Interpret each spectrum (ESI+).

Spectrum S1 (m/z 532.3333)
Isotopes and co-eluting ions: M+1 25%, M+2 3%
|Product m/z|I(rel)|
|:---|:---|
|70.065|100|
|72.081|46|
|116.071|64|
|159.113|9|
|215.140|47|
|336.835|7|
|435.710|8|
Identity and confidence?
Fragments with one fitting formula: 116.071 C5H10NO2+, 72.081 C4H10N+, 70.065 C4H8N+. Observed at 323 s. CE 50.

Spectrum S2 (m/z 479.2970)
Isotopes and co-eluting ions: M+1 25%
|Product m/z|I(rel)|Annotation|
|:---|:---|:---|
|55.054|13|C4H7+|
|60.044|13|C2H6NO+|
|70.065|10|C4H8N+|
|72.081|100|C4H10N+|
|73.888|5||
|86.096|40|C5H12N+|
|110.071|27|C5H8N3+|
|111.075|8||
|136.153|6||
|173.128|63|C8H17N2O2+|
|178.132|6||
|182.082|10|C9H12NO3+|
|201.124|22|C9H17N2O3+|
|224.161|6|C8H22N3O4+|
|243.771|5||
Annotation?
Composition C23H39N6O5+; not identified further. Class: Polypeptides. A better scan would help confirm this. Confidence 0.98. Observed at 323 s. CE 50.

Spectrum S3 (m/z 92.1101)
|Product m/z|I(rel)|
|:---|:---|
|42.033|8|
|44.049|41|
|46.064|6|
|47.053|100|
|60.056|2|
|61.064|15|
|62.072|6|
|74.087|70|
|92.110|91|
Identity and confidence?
Neutral losses: C2H7N to 47.053. Observed at 323 s. CE 50.

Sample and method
Source: Escherichia coli
Mass spectrometer: Thermo Orbitrap Exploris 240
Dose: 4x MIC
Material: culture supernatant
Strain: clinical isolate
Time: 0 h
Data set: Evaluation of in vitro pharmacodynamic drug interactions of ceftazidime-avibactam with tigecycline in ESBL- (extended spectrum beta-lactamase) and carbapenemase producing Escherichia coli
